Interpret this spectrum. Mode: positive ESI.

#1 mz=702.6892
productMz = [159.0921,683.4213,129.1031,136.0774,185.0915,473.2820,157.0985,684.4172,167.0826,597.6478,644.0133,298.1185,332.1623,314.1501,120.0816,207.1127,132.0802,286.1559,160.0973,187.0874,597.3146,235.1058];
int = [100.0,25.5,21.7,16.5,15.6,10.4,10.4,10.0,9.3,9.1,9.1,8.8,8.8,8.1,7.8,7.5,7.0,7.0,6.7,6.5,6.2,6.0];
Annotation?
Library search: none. No formula scored well. By mass alone: 159.0921 C10H11N2+, 136.0774 C8H10NO+, 120.0816 C8H10N+. tR 4.6 min.

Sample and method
Source given for the study: food metagenome
Mass spectrometer: maXis
Run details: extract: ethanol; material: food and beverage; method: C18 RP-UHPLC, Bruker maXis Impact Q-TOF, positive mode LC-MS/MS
Data set: Global Foodomics dataset 3500
Repository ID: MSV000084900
